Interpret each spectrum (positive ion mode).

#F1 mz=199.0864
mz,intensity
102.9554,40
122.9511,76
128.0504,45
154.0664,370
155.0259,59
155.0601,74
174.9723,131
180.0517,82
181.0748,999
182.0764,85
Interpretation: Best ion formula, uncertain: C12H11N2O+. This spectrum alone may not be enough to confirm it. It comes off at 2.5 min.

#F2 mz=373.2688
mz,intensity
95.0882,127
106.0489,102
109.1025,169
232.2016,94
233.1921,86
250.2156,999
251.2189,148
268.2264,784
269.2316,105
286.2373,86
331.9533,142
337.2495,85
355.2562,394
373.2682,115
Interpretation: Best ion formula, uncertain: C19H37N2O5+. Class: Carboxylic acids and derivatives. It comes off at 3.6 min.
Ranked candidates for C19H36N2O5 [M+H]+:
Lipoxamycin, CC(C)CCCC(=O)CCCCCCC(=O)CCN(O)C(=O)C(N)CO: 0.39
2-amino-N-(3,10-dioxohexadecyl)-N,3-dihydroxypropanamide, CCCCCCC(=O)CCCCCCC(=O)CCN(O)C(=O)C(N)CO: 0.10
none of these: 0.51
Peaks:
106.0489 C3H8NO3+
109.1025 C8H13+
233.1921 C16H25O+
250.2156 C16H28NO+
268.2264 C16H30NO2+
286.2373 C16H32NO3+ (loss of C3H5NO2)
337.2495 C19H33N2O3+ (loss of 2 H2O)
373.2682 C19H37N2O5+ precursor

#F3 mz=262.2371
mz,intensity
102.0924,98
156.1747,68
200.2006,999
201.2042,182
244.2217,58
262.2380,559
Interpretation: [M+H]+ of C14H31NO3; best candidate, uncertain: 2-[2-(2-hydroxyethoxy)ethyl-octylamino]ethanol, CCCCCCCCN(CCO)CCOCCO. It comes off at 3.6 min.
Ranked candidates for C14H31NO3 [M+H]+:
2-[2-(2-hydroxyethoxy)ethyl-octylamino]ethanol, CCCCCCCCN(CCO)CCOCCO: 0.59
none of these: 0.41
Peaks:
102.0924 C5H12NO+
156.1747 C10H22N+
200.2006 C12H26NO+ (loss of C2H6O2)
262.2380 C14H32NO3+ precursor

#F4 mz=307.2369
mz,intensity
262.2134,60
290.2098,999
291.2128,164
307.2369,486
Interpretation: Ion formula C18H31N2O2+; adduct and structure open. A better scan would help confirm this. It comes off at 3.7 min.
Peaks:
290.2098 C18H28NO2+ (loss of NH3)
307.2369 C18H31N2O2+ precursor

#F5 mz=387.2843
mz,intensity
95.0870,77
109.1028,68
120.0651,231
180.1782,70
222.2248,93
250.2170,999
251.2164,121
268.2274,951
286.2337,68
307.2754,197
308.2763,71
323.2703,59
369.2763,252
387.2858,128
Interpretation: C20H39N2O5+; most likely C20H38N2O5 as [M+H]+. No structure assigned. A better scan would help confirm this. It comes off at 3.7 min.
Peaks:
95.0870 C7H11+
109.1028 C8H13+
120.0651 C4H10NO3+
250.2170 C16H28NO+
268.2274 C16H30NO2+
307.2754 C19H35N2O+ (loss of CH4O4)
323.2703 C19H35N2O2+ (loss of CH2O2 + H2O)
369.2763 C20H37N2O4+ (loss of H2O)
387.2858 C20H39N2O5+ precursor

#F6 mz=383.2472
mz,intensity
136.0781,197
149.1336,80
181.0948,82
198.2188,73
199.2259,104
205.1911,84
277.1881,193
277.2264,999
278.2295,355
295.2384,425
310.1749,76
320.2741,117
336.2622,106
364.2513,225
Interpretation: Small ions: 149.1336 C11H17+. It comes off at 3.9 min.

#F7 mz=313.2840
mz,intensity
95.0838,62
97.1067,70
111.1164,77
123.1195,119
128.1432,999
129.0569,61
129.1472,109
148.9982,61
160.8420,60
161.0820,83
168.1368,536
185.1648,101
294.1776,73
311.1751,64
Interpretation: Best ion formula, uncertain: C18H37N2O2+. It comes off at 4.1 min.
Peaks:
111.1164 C8H15+
128.1432 C8H18N+
185.1648 C10H21N2O+

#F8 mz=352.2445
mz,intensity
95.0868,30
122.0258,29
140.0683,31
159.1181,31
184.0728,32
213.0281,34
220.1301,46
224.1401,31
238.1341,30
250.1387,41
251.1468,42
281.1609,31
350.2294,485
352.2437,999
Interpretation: Small ions: 159.1181 C12H15+, 95.0868 C7H11+. It comes off at 4.2 min.

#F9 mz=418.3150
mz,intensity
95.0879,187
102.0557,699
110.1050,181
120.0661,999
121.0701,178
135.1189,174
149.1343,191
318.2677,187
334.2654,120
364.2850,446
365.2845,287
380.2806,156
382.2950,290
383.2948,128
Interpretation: Best ion formula, uncertain: C22H44NO6+. It comes off at 4.3 min.
Ranked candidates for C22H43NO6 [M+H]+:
2-(9,10-dihydroxyoctadecanoylamino)-3-hydroxybutanoic acid, CCCCCCCCC(O)C(O)CCCCCCCC(=O)NC(C(=O)O)C(C)O: 0.38
none of these: 0.62
Peaks:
102.0557 C4H8NO2+
120.0661 C4H10NO3+
149.1343 C11H17+
318.2677 C17H36NO4+
364.2850 C22H38NO3+ (loss of 3 H2O)
382.2950 C22H40NO4+ (loss of 2 H2O)

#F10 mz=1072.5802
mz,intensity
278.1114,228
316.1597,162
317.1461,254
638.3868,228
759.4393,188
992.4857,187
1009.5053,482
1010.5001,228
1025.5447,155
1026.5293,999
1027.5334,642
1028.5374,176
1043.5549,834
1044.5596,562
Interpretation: Neutral losses: C2H4 to 1044.5596, C2H7N to 1027.5334. It comes off at 4.3 min.

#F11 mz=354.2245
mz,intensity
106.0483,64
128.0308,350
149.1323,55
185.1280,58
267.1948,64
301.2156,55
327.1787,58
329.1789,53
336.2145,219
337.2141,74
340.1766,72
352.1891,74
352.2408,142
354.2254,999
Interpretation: Ion formula C17H33NNaO5+; adduct and structure open. Another ion of the same compound would help confirm this. It comes off at 4.5 min.

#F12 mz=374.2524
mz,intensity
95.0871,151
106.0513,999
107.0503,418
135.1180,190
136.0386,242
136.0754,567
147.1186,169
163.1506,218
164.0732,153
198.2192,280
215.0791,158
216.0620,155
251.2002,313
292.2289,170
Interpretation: Best ion formula, uncertain: C19H36NO6+. This spectrum alone may not be enough to confirm it. It comes off at 4.5 min.
Peaks:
95.0871 C7H11+
107.0503 C7H7O+
135.1180 C10H15+
147.1186 C11H15+
251.2002 C16H27O2+
292.2289 C18H30NO2+ (loss of CH6O4)

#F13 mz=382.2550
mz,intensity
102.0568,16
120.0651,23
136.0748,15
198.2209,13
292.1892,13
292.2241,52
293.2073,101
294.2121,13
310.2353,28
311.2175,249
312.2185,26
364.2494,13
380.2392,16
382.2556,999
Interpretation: C19H37NNaO5+; most likely C19H37NO5 as [M+Na]+. No structure assigned. A better scan would help confirm this. It comes off at 4.6 min.
Ranked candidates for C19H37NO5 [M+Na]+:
CCCCCCCCCCCCC(O)CC(=O)NC(C(=O)O)C(C)O (in silico): 0.15
none of these: 0.85
Peaks:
120.0651 C4H10NO3+
198.2209 C13H28N+
292.2241 C16H31NNaO2+ (loss of C3H6O3)
293.2073 C16H30NaO3+ (loss of C3H7NO2)
310.2353 C16H33NNaO3+ (loss of C3H4O2)
311.2175 C16H32NaO4+ (loss of C3H5NO)
364.2494 C19H35NNaO4+ (loss of H2O)
382.2556 C19H37NNaO5+ precursor

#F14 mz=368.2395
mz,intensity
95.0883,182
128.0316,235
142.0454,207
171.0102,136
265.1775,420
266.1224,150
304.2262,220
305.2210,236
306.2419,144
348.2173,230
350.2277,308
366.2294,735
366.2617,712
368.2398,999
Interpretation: Ion formula C18H35NNaO5+; adduct and structure open. Another ion of the same compound would help confirm this. It comes off at 4.7 min.

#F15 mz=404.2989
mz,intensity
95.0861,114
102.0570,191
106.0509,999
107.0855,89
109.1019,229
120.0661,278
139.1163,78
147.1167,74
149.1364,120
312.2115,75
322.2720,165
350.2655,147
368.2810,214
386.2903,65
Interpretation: Best ion formula, uncertain: C21H42NO6+. It comes off at 4.7 min.
Ranked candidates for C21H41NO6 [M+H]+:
2-(9,10-dihydroxyoctadecanoylamino)-3-hydroxypropanoic acid, CCCCCCCCC(O)C(O)CCCCCCCC(=O)NC(CO)C(=O)O: 0.20
Mycestericin B, CCCCCCC(O)CCCCCCC=CCC(O)C(O)C(N)(CO)C(=O)O: 0.05
CCCCCCC(=O)CCCCCCCCCC(O)C(O)C(N)(CO)C(=O)O: 0.04
none of these: 0.71
Peaks:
95.0861 C7H11+
106.0509 C3H8NO3+
107.0855 C8H11+
109.1019 C8H13+
120.0661 C4H10NO3+
147.1167 C11H15+
322.2720 C20H36NO2+ (loss of CH6O4)
368.2810 C21H38NO4+ (loss of 2 H2O)
386.2903 C21H40NO5+ (loss of H2O)

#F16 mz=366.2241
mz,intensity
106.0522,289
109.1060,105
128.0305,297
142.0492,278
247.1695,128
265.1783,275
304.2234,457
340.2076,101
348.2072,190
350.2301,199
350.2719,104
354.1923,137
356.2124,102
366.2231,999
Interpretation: Best ion formula, uncertain: C18H33NNaO5+. Another ion of the same compound would help confirm this. It comes off at 4.7 min.

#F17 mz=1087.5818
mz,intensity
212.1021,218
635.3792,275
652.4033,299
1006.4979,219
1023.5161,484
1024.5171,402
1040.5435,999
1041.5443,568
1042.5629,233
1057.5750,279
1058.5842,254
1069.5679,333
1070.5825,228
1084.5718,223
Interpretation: Neutral losses: CH2O to 1057.5750, CH3NO to 1042.5629, C2H6O to 1041.5443. It comes off at 4.7 min.

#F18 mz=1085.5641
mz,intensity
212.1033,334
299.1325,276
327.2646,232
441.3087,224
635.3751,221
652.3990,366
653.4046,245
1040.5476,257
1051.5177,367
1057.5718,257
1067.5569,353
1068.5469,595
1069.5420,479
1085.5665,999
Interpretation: Neutral losses: NH3 to 1068.5469, H2O to 1067.5569, CO to 1057.5718, CH3NO to 1040.5476. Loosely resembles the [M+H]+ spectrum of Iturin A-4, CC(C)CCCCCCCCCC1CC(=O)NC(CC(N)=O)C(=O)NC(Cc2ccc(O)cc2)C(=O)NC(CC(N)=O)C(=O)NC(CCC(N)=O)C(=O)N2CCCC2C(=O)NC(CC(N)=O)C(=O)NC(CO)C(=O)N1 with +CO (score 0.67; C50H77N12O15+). It comes off at 4.9 min.

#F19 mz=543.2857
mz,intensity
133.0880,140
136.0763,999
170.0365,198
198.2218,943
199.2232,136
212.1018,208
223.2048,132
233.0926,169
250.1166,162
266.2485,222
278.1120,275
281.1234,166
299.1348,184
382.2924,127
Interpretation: Unassigned. It comes off at 4.9 min.

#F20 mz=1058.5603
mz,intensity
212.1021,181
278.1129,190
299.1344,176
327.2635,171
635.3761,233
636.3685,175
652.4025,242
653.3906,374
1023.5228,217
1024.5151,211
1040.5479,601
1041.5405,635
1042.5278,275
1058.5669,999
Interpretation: Best ion formula, uncertain: C48H76N13O14+. It comes off at 4.9 min.
Peaks:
1023.5228 C48H71N12O13+ (loss of H2O + NH3)
1024.5151 C47H70N13O13+ (loss of CH6O)
1040.5479 C48H74N13O13+ (loss of H2O)
1041.5405 C48H73N12O14+ (loss of NH3)
1042.5278 C47H72N13O14+ (loss of CH4)
1058.5669 C48H76N13O14+ precursor

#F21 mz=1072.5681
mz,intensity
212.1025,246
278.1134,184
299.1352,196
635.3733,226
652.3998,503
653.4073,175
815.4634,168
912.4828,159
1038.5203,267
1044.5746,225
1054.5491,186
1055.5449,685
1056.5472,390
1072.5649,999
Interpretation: C50H78N11O15+; most likely C50H77N11O15 as [M+H]+. No structure assigned. It comes off at 4.9 min.
Peaks:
1038.5203 C49H72N11O14+ (loss of CH6O)
1044.5746 C49H78N11O14+ (loss of CO)
1055.5449 C50H75N10O15+ (loss of NH3)
1056.5472 C49H74N11O15+ (loss of CH4)
1072.5649 C50H78N11O15+ precursor

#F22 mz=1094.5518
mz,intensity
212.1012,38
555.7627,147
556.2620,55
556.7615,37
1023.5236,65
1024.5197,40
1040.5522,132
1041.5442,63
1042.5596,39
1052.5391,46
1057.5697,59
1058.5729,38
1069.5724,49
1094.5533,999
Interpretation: Neutral losses: HCl to 1058.5729, C2H2O to 1052.5391. It comes off at 5.0 min.

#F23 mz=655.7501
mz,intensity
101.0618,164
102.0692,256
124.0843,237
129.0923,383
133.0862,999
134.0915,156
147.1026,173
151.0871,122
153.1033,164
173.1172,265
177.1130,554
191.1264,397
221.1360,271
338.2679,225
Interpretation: Small ions: 129.0923 C7H13O2+. It comes off at 5.2 min.

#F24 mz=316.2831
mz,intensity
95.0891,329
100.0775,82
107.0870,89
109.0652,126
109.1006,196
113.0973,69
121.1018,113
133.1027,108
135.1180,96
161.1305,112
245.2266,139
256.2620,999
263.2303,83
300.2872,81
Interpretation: Best ion formula, uncertain: C18H38NO3+. It comes off at 5.2 min.
Peaks:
107.0870 C8H11+
109.0652 C7H9O+
109.1006 C8H13+
113.0973 C7H13O+
121.1018 C9H13+
133.1027 C10H13+
135.1180 C10H15+
245.2266 C18H29+ (loss of H9NO3)
256.2620 C16H34NO+ (loss of C2H4O2)

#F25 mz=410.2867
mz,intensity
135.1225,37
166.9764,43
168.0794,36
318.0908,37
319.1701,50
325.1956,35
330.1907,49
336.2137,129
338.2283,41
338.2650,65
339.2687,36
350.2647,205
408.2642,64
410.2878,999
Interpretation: Neutral losses: C2H4O2 to 350.2647. It comes off at 5.2 min.

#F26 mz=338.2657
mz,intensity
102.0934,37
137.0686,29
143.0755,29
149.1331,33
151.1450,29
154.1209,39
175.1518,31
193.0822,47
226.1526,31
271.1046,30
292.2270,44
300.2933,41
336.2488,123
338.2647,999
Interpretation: Best ion formula, uncertain: C18H37NNaO3+. Another ion of the same compound would help confirm this. It comes off at 5.2 min.

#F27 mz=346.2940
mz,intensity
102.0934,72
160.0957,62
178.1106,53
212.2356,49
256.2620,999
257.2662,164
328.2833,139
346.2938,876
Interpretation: Neutral losses: H2O to 328.2833. Tentative formulas, best first: C19H40NO4+ (46% of fragment height). If right, neutral C19H39NO4, [M+H]+. If C19H40NO4+: assigned ions: 328.2833 C19H38NO3+, 256.2620 C16H34NO+. It comes off at 5.2 min.

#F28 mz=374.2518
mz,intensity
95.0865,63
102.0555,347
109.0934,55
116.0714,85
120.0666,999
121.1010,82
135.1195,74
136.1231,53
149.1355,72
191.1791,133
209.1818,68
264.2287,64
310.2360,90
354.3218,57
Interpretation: Best ion formula, uncertain: C19H36NO6+. Class: Fatty Acyls. It comes off at 5.3 min.
Ranked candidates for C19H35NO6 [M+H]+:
CC(O)C(NC(=O)CCCCCCCCCCCCCC(=O)O)C(=O)O (in silico): 0.21
none of these: 0.79
Peaks:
95.0865 C7H11+
102.0555 C4H8NO2+
116.0714 C5H10NO2+
120.0666 C4H10NO3+
121.1010 C9H13+
191.1791 C14H23+
310.2360 C18H32NO3+ (loss of CH2O2 + H2O)

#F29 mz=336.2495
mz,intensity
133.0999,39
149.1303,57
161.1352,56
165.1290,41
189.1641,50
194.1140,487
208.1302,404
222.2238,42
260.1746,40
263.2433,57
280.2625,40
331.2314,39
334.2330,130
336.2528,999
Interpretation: Unassigned. It comes off at 5.3 min.

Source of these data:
Sample origin: Bacillus subtilis
Mass spectrometer: maXis
Strain: EA-CB0015
Run type: standard
Study: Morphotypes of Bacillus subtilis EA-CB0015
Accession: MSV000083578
